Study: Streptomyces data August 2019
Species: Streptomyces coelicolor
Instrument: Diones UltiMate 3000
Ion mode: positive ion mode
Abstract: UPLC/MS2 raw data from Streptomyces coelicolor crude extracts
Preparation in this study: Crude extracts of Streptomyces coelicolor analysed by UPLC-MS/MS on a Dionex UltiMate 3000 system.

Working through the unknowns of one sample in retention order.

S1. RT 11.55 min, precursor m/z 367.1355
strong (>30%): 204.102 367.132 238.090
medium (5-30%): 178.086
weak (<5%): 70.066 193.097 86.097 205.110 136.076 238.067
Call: Formula: undetermined. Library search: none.

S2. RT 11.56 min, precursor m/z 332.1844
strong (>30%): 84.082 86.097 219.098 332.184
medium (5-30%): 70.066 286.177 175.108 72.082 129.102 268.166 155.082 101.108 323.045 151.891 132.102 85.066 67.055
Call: Fragments with one fitting formula: 101.108 C5H13N2+, 86.097 C5H12N+, 84.082 C5H10N+, 72.082 C4H10N+, 70.066 C4H8N+, 67.055 C5H7+. Formula: undetermined. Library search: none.

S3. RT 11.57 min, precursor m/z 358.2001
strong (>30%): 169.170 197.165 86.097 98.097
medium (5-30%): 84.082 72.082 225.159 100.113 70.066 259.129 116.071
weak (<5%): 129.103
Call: Fragments with one fitting formula: 169.170 C10H21N2+, 116.071 C5H10NO2+, 100.113 C6H14N+, 98.097 C6H12N+, 86.097 C5H12N+, 84.082 C5H10N+, 72.082 C4H10N+, 70.066 C4H8N+. Formula: undetermined. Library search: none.

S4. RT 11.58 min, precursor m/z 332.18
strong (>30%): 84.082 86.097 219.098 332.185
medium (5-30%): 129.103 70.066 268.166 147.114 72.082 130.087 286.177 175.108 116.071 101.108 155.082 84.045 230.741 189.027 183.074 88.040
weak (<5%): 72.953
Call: Fragments with one fitting formula: 116.071 C5H10NO2+, 101.108 C5H13N2+, 88.040 C3H6NO2+, 86.097 C5H12N+, 84.082 C5H10N+, 84.045 C4H6NO+, 72.082 C4H10N+, 70.066 C4H8N+. Formula: undetermined. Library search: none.

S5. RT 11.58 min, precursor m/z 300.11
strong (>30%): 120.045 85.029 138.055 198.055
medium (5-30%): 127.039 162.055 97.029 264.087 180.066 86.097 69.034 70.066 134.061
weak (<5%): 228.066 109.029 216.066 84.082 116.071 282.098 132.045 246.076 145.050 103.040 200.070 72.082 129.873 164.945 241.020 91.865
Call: Fragments with one fitting formula: 86.097 C5H12N+, 85.029 C4H5O2+, 70.066 C4H8N+. Formula: undetermined. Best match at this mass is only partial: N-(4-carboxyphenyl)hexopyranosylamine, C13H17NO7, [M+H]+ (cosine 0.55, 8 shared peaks).

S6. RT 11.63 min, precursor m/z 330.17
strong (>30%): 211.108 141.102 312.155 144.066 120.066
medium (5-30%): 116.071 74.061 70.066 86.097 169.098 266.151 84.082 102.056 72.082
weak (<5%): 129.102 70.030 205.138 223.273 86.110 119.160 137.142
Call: Fragments with one fitting formula: 120.066 C4H10NO3+, 116.071 C5H10NO2+, 102.056 C4H8NO2+, 86.097 C5H12N+, 84.082 C5H10N+, 74.061 C3H8NO+, 72.082 C4H10N+, 70.066 C4H8N+. Formula: undetermined. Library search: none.

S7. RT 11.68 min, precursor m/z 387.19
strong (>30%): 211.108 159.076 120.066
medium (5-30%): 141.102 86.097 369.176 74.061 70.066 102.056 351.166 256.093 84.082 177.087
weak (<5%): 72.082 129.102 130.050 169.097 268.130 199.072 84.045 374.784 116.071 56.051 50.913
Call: Fragments with one fitting formula: 120.066 C4H10NO3+, 102.056 C4H8NO2+, 86.097 C5H12N+, 84.082 C5H10N+, 74.061 C3H8NO+, 70.066 C4H8N+. Formula: undetermined. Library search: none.

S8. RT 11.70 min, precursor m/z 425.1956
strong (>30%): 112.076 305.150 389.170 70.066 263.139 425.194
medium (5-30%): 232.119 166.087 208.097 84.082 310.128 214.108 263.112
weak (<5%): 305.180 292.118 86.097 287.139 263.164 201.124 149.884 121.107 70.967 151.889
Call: Fragments with one fitting formula: 84.082 C5H10N+, 70.066 C4H8N+. Formula: undetermined. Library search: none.
